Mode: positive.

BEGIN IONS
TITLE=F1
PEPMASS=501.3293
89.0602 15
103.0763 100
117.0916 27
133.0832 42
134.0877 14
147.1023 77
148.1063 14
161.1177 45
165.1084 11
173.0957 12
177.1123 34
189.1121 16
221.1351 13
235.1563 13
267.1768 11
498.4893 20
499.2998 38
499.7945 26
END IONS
Best ion formula, uncertain: C23H49O11+. Confidence 0.68. Observed at 269 s.
Assigned peaks: m/z 89.0602 C4H9O2+ | m/z 103.0763 C5H11O2+ | m/z 117.0916 C6H13O2+ | m/z 147.1023 C7H15O3+ | m/z 161.1177 C8H17O3+ | m/z 173.0957 C12H13O+ | m/z 177.1123 C8H17O4+ | m/z 189.1121 C9H17O4+ | m/z 221.1351 C17H17+ | m/z 235.1563 C11H23O5+ | m/z 267.1768 C19H23O+

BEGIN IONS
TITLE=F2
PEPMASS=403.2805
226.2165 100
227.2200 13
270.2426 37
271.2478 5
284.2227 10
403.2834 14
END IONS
Best ion formula, uncertain: C20H39N2O6+. Likely class: Carboxylic acids and derivatives. Confidence 0.67. Observed at 271 s.
Structure candidates for C20H38N2O6 [M+H]+, most likely first: CCCCCCCCCCCC(=O)N(CCO)CCN(CC(=O)O)CC(=O)O: 28% | CCCCCCCCCCCC(=O)NCCN(CCOCC(=O)O)CC(=O)O: 10% | none of these: 62%
Assigned peaks: m/z 226.2165 C14H28NO+ | m/z 270.2426 C16H32NO2+ | m/z 284.2227 C16H30NO3+ | m/z 403.2834 C20H39N2O6+ precursor

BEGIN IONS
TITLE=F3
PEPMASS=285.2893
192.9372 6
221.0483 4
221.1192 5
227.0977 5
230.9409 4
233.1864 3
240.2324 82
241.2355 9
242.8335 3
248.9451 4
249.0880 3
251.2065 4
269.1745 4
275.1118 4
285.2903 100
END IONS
Best ion formula, uncertain: C17H37N2O+. A better scan would help confirm this. Confidence 0.70. Observed at 288 s.
Structure candidates for C17H36N2O [M+H]+, most likely first: N-[2-(dimethylamino)ethyl]tridecanamide, CCCCCCCCCCCCC(=O)NCCN(C)C: 17% | N-[3-(Dimethylamino)propyl]dodecanamide, CCCCCCCCCCCC(=O)NCCCN(C)C: 7% | N-[3-(ethylamino)propyl]dodecanamide, CCCCCCCCCCCC(=O)NCCCNCC: 3% | none of these: 73%
Assigned peaks: m/z 240.2324 C15H30NO+ | m/z 285.2903 C17H37N2O+ precursor

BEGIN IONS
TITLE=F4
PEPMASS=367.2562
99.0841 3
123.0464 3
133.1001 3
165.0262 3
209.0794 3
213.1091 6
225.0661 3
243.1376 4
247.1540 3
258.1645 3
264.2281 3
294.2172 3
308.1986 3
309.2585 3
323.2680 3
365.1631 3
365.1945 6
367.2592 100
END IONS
Best ion formula, uncertain: C18H36N2NaO4+. This ion alone may not settle the call. Observed at 274 s.

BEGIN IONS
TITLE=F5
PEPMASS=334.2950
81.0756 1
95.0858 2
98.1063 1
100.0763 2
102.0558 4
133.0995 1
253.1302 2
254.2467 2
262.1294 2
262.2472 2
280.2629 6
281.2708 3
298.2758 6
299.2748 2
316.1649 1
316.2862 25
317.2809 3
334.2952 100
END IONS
Best ion formula, uncertain: C18H40NO4+. Confidence 0.61. Observed at 294 s.
Assigned peaks: m/z 95.0858 C7H11+ | m/z 100.0763 C5H10NO+ | m/z 102.0558 C4H8NO2+ | m/z 133.0995 C10H13+ | m/z 254.2467 C16H32NO+ | m/z 280.2629 C18H34NO+ | m/z 298.2758 C18H36NO2+ | m/z 316.2862 C18H38NO3+ | m/z 334.2952 C18H40NO4+ precursor

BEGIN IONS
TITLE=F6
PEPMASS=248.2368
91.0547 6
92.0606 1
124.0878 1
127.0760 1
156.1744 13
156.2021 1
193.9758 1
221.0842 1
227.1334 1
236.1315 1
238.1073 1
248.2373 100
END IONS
[M]+ of C17H30N; best candidate, uncertain: Benzyl-dimethyl-octylammonium, CCCCCCCC[N+](C)(C)Cc1ccccc1. Likely class: Benzene and substituted derivatives. Confidence 0.61. Observed at 267 s.
Structure candidates for C17H30N [M]+, most likely first: Benzyl-dimethyl-octylammonium, CCCCCCCC[N+](C)(C)Cc1ccccc1: 61% | none of these: 39%
Assigned peaks: m/z 91.0547 C7H7+ | m/z 156.1744 C10H22N+ | m/z 248.2373 C17H30N+ precursor

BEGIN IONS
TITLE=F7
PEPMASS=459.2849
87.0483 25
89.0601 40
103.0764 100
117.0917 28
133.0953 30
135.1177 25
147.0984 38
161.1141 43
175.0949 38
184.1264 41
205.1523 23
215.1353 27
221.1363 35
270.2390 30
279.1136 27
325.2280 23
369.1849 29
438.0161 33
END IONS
Fragments with one fitting formula: 135.1177 C10H15+, 89.0601 C4H9O2+. Possible markers: 89.0601 (polyethylene glycol unit). Formula: undetermined. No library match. Observed at 268 s.

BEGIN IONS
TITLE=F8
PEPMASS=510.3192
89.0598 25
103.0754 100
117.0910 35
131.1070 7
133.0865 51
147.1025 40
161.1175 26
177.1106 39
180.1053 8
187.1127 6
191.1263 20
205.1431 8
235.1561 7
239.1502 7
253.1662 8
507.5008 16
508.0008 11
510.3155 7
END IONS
Best ion formula, uncertain: C31H44NO5+. The call may need more than this one scan. Confidence 0.53. Observed at 281 s.
Assigned peaks: m/z 103.0754 C5H11O2+ | m/z 117.0910 C6H13O2+ | m/z 131.1070 C7H15O2+ | m/z 147.1025 C7H15O3+ | m/z 161.1175 C8H17O3+ | m/z 187.1127 C13H15O+ | m/z 191.1263 C9H19O4+ | m/z 205.1431 C10H21O4+ | m/z 235.1561 C11H23O5+

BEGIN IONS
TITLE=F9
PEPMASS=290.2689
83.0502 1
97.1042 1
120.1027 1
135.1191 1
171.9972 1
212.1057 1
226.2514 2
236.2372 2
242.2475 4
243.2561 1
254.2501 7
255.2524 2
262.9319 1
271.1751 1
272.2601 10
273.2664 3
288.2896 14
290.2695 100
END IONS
Best ion formula, uncertain: C16H36NO3+. A better scan would help confirm this. Confidence 0.88. Observed at 288 s.
Assigned peaks: m/z 83.0502 C5H7O+ | m/z 120.1027 C5H14NO2+ | m/z 226.2514 C15H32N+ | m/z 236.2372 C16H30N+ | m/z 242.2475 C15H32NO+ | m/z 254.2501 C16H32NO+ | m/z 272.2601 C16H34NO2+ | m/z 290.2695 C16H36NO3+ precursor

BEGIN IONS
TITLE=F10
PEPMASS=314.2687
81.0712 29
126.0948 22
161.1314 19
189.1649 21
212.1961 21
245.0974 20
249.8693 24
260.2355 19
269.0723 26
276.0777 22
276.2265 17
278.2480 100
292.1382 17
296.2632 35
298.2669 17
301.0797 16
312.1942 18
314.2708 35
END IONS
Composition C18H36NO3+; not identified further. Much of the strong signal is not assigned to this ion. Observed at 275 s.

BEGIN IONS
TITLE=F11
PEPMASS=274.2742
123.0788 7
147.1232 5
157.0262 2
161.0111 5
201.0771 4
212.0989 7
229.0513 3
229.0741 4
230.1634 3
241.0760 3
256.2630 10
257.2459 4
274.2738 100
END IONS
Composition C16H36NO2+; not identified further. Observed at 287 s.

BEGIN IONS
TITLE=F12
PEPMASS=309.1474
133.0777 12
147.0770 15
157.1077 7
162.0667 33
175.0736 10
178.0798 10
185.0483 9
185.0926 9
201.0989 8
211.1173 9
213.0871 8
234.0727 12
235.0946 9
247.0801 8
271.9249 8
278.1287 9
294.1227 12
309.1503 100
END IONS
Best ion formula, uncertain: C20H21O3+. A better scan would help confirm this. Observed at 288 s.

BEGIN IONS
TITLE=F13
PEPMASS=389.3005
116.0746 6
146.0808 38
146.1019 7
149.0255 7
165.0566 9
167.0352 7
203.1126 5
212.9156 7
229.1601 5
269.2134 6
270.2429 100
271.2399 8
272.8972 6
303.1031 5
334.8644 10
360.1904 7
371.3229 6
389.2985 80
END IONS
Fragments with one fitting formula: 146.0808 C6H12NO3+. Candidate ion formulas, none certain: C20H41N2O5+, score 0.19. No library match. Observed at 266 s.

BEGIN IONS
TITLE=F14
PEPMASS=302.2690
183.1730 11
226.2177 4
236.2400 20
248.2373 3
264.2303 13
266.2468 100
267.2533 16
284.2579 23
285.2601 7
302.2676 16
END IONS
A weak lead: SPB 17:1;O3, C17H35NO3, [M+H]+. Confidence 0.65. Observed at 277 s.
Assigned peaks: m/z 183.1730 C12H23O+ | m/z 226.2177 C14H28NO+ | m/z 236.2400 C16H30N+ | m/z 266.2468 C17H32NO+ | m/z 284.2579 C17H34NO2+ | m/z 302.2676 C17H36NO3+ precursor

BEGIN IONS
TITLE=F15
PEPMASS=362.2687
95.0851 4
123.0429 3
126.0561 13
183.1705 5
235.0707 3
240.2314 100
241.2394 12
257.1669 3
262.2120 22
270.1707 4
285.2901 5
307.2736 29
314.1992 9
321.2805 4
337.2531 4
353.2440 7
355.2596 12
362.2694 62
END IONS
Best ion formula, uncertain: C22H36NO3+. A better scan would help confirm this. Confidence 0.81. Observed at 279 s.
Assigned peaks: m/z 95.0851 C7H11+ | m/z 126.0561 C6H8NO2+ | m/z 240.2314 C15H30NO+ | m/z 362.2694 C22H36NO3+ precursor

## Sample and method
Sample origin: Homo sapiens
Mass spectrometer: maXis
Preparation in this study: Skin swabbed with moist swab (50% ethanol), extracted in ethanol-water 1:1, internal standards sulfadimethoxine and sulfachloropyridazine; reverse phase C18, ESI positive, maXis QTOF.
Clinical group: healthy
Method: C18 reverse phase, ESI positive, maXis
Extract: ethanol-water 1:1
Material: facial skin swab
Dataset: Shiseido skin samples
